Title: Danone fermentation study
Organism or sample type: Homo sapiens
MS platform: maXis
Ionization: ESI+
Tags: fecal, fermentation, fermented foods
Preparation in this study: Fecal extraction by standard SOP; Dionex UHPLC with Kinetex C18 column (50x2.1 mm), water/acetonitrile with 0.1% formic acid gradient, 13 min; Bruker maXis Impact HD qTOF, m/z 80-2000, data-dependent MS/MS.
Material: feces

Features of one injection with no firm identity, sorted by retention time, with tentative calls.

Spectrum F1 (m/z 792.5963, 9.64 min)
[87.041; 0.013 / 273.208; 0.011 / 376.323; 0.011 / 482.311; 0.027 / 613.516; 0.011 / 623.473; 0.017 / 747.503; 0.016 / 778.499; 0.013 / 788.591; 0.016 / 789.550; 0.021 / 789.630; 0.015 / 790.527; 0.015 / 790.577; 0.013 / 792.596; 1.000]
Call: Best ion formula, uncertain: C44H83NNaO9+. Another ion of the same compound would help confirm this.

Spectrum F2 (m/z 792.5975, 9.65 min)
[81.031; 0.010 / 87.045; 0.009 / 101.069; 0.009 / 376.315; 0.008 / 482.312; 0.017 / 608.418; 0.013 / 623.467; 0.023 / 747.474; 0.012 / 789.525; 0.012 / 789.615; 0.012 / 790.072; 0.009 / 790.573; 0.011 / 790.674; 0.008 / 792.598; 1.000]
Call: The ion is C44H83NNaO9+. Another ion of the same compound would help confirm this.

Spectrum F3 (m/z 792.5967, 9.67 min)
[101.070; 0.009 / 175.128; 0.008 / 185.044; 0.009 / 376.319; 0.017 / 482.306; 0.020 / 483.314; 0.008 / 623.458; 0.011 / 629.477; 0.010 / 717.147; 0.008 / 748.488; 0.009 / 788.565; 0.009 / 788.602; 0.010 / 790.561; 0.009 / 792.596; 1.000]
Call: Best ion formula, uncertain: C44H83NNaO9+. Another ion of the same compound would help confirm this.

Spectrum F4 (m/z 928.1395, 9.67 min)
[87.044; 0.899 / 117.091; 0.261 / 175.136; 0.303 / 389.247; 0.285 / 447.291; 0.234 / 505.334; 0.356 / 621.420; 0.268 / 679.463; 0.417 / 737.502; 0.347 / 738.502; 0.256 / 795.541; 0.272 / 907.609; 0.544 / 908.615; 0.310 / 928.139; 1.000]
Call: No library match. No confident formula. Fragments with one fitting formula: 117.091 C6H13O2+, 87.044 C4H7O2+.

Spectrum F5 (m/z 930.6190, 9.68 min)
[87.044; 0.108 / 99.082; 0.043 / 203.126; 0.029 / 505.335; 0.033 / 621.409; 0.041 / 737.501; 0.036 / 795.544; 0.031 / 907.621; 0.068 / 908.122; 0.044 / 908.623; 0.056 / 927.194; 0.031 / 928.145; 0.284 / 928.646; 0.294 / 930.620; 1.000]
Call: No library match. No confident formula. Fragments with one fitting formula: 87.044 C4H7O2+.

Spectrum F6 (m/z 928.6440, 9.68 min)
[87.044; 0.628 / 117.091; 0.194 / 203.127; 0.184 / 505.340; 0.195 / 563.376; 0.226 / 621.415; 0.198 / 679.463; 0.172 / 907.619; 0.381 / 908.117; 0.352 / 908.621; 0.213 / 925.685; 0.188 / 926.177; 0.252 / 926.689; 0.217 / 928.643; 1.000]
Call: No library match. No confident formula. Fragments with one fitting formula: 117.091 C6H13O2+, 87.044 C4H7O2+.

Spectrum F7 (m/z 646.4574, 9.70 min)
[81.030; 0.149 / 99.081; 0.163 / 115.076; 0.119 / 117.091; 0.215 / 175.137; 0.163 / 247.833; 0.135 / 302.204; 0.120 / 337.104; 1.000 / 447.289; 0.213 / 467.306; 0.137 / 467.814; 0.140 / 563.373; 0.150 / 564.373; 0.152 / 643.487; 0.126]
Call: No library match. No confident formula. Fragments with one fitting formula: 115.076 C6H11O2+, 99.081 C6H11O+.

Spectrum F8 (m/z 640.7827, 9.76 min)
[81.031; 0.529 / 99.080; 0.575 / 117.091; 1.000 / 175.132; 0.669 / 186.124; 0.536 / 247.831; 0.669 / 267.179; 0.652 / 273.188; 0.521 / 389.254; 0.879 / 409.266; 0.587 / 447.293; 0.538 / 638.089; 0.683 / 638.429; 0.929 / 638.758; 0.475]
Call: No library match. No confident formula. Fragments with one fitting formula: 117.091 C6H13O2+.

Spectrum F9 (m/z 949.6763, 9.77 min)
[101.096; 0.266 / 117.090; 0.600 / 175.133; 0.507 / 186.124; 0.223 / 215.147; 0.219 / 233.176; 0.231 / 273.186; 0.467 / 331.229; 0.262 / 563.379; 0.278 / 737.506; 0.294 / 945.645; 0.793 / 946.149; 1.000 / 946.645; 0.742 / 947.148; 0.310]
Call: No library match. No confident formula.

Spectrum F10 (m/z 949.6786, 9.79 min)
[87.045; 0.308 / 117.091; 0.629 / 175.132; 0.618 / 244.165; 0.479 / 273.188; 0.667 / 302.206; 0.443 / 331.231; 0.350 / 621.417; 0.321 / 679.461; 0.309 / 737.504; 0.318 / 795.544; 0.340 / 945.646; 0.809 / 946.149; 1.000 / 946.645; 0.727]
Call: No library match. No confident formula. Fragments with one fitting formula: 117.091 C6H13O2+, 87.045 C4H7O2+.

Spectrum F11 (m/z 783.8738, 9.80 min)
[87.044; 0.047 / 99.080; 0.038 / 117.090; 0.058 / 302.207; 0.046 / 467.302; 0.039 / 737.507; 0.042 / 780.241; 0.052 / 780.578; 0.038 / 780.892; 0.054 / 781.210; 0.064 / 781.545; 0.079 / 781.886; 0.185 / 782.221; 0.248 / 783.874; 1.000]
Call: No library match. No confident formula. Fragments with one fitting formula: 99.080 C6H11O+, 87.044 C4H7O2+.

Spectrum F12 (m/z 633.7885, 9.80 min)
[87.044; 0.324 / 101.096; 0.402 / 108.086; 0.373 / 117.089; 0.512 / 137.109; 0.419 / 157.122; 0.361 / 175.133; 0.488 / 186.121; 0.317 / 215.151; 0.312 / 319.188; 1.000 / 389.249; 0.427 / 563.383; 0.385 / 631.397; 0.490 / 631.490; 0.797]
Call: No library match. No confident formula. Fragments with one fitting formula: 157.122 C9H17O2+, 87.044 C4H7O2+.

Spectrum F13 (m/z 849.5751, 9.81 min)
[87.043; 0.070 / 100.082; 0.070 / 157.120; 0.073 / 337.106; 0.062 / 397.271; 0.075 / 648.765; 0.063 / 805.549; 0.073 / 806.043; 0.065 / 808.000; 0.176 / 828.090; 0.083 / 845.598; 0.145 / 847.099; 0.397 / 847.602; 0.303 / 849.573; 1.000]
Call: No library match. No confident formula. Fragments with one fitting formula: 87.043 C4H7O2+.

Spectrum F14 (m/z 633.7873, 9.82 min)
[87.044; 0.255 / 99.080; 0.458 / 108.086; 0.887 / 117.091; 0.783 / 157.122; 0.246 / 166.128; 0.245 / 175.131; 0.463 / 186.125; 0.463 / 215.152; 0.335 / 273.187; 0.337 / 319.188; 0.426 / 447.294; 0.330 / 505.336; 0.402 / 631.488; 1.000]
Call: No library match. No confident formula. Fragments with one fitting formula: 117.091 C6H13O2+, 87.044 C4H7O2+.

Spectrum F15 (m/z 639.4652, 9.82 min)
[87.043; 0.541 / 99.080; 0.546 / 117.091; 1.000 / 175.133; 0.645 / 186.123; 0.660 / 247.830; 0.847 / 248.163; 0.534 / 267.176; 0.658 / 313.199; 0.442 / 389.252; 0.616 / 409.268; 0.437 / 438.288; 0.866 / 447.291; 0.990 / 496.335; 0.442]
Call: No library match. No confident formula. Fragments with one fitting formula: 117.091 C6H13O2+, 99.080 C6H11O+, 87.043 C4H7O2+.

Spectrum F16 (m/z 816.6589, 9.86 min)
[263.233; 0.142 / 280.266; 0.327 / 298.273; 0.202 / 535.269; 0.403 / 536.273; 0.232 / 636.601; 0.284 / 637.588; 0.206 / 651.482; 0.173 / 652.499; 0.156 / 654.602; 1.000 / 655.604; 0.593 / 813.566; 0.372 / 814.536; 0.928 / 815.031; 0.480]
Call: The ion is C46H90NO10+. A better scan would help confirm this.

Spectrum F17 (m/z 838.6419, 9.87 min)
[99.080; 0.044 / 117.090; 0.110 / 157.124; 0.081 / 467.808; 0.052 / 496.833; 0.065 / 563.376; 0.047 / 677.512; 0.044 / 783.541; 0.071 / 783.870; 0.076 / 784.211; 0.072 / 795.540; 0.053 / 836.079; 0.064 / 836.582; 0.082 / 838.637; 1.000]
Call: Best ion formula, uncertain: C46H89NNaO10+. Another ion of the same compound would help confirm this.

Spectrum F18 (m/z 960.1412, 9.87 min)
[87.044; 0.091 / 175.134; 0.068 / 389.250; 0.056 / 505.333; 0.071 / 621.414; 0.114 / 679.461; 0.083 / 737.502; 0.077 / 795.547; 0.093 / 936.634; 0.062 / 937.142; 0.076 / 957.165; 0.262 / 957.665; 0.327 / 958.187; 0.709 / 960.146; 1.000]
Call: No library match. No confident formula. Fragments with one fitting formula: 87.044 C4H7O2+.

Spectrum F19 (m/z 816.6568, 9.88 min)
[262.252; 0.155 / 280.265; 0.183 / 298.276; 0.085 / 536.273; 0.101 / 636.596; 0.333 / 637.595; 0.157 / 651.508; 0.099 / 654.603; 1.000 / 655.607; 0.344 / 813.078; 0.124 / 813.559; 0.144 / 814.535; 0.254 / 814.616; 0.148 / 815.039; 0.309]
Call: A weak lead: HexCer 40:1;O4, C46H89NO10, [M+H]+. A better scan would help confirm this. Confidence 0.69.
Peaks: 654.603: C40H80NO5+ | 280.265: C18H34NO+ | 262.252: C18H32N+

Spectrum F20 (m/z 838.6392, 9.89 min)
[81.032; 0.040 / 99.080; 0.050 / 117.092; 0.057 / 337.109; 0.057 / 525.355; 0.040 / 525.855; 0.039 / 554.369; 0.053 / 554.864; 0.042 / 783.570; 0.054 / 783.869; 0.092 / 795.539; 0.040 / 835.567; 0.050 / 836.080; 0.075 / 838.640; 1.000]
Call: Best ion formula, uncertain: C46H89NNaO10+. Another ion of the same compound would help confirm this.

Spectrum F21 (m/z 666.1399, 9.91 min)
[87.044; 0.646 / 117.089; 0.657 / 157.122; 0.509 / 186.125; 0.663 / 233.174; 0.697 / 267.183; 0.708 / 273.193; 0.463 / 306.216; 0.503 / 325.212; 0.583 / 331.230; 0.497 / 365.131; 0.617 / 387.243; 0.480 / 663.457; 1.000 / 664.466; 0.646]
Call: Reads as inorganic or metal-containing ion. A better scan would help confirm this. Confidence 0.78.

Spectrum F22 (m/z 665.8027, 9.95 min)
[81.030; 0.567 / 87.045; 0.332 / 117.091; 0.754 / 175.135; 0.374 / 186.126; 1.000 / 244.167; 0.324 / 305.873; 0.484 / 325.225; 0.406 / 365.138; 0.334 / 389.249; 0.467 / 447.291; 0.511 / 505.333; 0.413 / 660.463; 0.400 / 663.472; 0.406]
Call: Reads as inorganic or metal-containing ion. A better scan would help confirm this. Confidence 0.77.

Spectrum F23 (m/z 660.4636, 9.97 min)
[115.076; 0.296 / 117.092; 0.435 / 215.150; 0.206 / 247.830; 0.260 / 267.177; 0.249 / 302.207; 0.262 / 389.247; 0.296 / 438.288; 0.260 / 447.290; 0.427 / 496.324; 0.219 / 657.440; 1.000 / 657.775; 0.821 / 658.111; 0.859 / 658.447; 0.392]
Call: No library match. No confident formula. Fragments with one fitting formula: 117.092 C6H13O2+, 115.076 C6H11O2+.

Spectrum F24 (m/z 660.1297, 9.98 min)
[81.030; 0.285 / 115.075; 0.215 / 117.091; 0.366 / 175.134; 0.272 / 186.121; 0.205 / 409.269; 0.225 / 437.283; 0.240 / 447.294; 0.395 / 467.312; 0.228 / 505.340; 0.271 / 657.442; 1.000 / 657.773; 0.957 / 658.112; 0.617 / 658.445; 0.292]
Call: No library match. No confident formula. Fragments with one fitting formula: 117.091 C6H13O2+, 115.075 C6H11O2+.

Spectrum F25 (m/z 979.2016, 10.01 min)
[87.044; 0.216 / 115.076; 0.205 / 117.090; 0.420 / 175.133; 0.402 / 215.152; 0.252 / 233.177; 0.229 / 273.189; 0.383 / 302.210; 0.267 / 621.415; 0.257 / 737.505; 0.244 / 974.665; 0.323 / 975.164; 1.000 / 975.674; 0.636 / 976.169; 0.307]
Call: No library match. No confident formula. Fragments with one fitting formula: 115.076 C6H11O2+, 87.044 C4H7O2+.

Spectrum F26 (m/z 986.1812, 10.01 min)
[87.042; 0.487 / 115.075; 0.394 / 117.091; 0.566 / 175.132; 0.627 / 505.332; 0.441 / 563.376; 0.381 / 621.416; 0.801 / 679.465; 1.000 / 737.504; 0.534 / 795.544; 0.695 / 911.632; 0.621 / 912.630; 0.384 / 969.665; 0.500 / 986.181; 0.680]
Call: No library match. No confident formula. Fragments with one fitting formula: 117.091 C6H13O2+, 115.075 C6H11O2+.

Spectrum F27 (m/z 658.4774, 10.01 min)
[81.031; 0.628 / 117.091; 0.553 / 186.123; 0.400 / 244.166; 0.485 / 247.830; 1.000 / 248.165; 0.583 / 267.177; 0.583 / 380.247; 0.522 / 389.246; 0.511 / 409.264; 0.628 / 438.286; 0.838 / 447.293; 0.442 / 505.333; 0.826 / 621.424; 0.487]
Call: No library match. No confident formula. Fragments with one fitting formula: 117.091 C6H13O2+.

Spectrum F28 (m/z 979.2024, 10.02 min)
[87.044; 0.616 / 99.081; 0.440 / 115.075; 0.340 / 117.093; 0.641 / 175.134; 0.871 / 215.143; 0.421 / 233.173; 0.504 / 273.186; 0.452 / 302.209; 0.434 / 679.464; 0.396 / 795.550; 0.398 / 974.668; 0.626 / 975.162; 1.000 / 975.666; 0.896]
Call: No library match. No confident formula. Fragments with one fitting formula: 115.075 C6H11O2+, 99.081 C6H11O+, 87.044 C4H7O2+.

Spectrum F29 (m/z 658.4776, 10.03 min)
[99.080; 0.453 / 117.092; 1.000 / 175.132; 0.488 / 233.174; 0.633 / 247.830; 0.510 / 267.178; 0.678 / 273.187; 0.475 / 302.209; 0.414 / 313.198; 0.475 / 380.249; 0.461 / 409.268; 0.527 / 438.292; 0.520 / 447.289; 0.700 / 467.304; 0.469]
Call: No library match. No confident formula. Fragments with one fitting formula: 117.092 C6H13O2+.
